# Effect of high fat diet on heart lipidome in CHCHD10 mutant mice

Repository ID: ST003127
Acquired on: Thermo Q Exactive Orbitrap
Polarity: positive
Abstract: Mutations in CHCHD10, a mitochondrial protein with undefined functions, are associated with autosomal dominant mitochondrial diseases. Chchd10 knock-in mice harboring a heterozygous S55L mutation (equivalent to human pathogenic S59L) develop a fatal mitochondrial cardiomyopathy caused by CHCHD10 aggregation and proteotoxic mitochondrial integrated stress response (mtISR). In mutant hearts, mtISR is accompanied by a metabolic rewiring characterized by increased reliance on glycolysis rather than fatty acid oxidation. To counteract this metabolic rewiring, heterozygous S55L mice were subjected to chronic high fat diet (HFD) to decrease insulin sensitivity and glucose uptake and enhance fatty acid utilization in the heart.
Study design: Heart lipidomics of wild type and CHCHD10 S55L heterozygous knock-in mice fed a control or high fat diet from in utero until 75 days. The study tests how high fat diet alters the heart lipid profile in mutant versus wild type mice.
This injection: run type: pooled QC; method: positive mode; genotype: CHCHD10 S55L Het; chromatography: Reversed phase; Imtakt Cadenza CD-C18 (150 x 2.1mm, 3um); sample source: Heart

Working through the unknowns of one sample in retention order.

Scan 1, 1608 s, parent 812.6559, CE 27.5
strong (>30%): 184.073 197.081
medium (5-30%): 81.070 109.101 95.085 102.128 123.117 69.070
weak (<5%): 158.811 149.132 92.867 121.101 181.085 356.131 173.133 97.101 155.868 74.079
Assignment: By mass alone: 123.117 C9H15+, 109.101 C8H13+, 102.128 C6H16N+, 95.085 C7H11+, 81.070 C6H9+, 69.070 C5H9+. No formula scored well. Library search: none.

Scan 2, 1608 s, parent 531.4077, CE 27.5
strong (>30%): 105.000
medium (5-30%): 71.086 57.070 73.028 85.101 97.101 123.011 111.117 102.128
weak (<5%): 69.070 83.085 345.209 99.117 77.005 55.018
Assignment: [M+H]+ of C30H58O5S; probably CCCCCCCCCCCCOC(=O)CCSCCC(=O)OCCCCCCC(O)CCCCC or a near isomer. Class: Carboxylic acids and derivatives.
Candidates for C30H58O5S [M+H]+, with the chance of each: Didodecyl 3,3'-sulphinylbispropionate, CCCCCCCCCCCCOC(=O)CC[S+]([O-])CCC(=O)OCCCCCCCCCCCC (0.30); CCCCCCCCCCCCOC(=O)CCSCCC(=O)OCCCCCCC(O)CCCCC (0.05); CCCCCCCCCCCCOC(=O)CCSCC(O)C(=O)OCCCCCCCCCCCC (0.04); CC(C)CCCCCCCCCOC(=O)CC[S+]([O-])CCC(=O)OCCCCCCCCCC(C)C (in silico) (0.03); CCCCCCCCCCCCOC(=O)CCSCCC(=O)OCCCCCCCCCCCCO (in silico) (0.03); not listed (0.55)

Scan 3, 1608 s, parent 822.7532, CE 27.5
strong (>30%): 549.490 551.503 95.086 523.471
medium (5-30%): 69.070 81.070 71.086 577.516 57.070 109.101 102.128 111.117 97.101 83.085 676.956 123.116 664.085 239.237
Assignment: Ion formula C51H100NO6+; adduct and structure open. Class: Glycerolipids.

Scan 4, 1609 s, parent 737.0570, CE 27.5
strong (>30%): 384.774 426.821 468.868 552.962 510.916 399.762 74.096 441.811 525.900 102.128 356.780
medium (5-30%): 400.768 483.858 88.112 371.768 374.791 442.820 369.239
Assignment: By mass alone: 102.128 C6H16N+, 88.112 C5H14N+, 74.096 C4H12N+. No formula scored well. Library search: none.

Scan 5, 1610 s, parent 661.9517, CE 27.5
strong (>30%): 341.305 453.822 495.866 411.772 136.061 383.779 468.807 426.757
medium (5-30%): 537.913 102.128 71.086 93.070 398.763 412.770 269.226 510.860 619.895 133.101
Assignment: By mass alone: 136.061 C5H6N5+, 133.101 C10H13+, 102.128 C6H16N+, 93.070 C7H9+, 71.086 C5H11+. Commonly read as 136.061 (protonated adenine), though other structures fit. No formula scored well. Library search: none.

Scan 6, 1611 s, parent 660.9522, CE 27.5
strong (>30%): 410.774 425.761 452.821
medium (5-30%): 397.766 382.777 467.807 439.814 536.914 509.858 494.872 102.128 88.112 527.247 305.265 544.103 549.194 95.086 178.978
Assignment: Reads as inorganic or metal-containing ion.

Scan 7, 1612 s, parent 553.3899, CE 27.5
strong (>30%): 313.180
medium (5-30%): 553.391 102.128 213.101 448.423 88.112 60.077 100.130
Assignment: [M+Na]+ of C30H58O5S; probably CCCCCCCCCCCCOC(=O)CCSCCC(=O)OCCCCCCC(O)CCCCC or a near isomer. Class: Carboxylic acids and derivatives. Another ion of the same compound would help confirm this.

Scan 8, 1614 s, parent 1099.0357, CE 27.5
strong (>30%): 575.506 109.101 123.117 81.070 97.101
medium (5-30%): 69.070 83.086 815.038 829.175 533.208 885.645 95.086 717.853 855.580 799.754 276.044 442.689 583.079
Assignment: Ion formula probably C71H136NO6+. This scan alone may not settle the call.

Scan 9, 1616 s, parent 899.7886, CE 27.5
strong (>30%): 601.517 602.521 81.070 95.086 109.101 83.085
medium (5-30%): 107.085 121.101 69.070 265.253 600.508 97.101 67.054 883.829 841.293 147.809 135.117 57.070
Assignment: Ion formula probably C57H104NO6+.

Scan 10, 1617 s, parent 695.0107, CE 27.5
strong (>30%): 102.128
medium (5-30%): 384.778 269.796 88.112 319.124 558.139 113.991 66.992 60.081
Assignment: By mass alone: 102.128 C6H16N+, 88.112 C5H14N+, 60.081 C3H10N+. No formula scored well. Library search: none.

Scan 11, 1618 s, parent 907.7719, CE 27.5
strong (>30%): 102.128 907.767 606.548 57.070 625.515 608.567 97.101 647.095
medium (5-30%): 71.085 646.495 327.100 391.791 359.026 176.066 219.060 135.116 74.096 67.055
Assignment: Ion formula C57H104NaO6+; adduct and structure open. Another ion of the same compound would help confirm this.

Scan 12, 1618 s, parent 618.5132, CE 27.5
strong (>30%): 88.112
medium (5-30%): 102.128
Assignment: By mass alone: 102.128 C6H16N+, 88.112 C5H14N+. No formula scored well. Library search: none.

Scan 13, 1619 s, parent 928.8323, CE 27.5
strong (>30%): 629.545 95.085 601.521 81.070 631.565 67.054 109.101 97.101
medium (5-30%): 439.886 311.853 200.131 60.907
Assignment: Ion formula C59H110NO6+; adduct and structure open.

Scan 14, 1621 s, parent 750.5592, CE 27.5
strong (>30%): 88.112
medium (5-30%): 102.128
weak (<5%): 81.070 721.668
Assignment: By mass alone: 102.128 C6H16N+, 88.112 C5H14N+. No formula scored well. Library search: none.

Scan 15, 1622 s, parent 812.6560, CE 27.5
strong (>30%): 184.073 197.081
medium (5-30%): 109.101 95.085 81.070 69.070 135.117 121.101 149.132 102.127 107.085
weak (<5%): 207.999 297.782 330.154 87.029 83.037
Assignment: By mass alone: 149.132 C11H17+, 135.117 C10H15+, 121.101 C9H13+, 109.101 C8H13+, 102.127 C6H16N+, 95.085 C7H11+, 81.070 C6H9+, 69.070 C5H9+. No formula scored well. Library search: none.
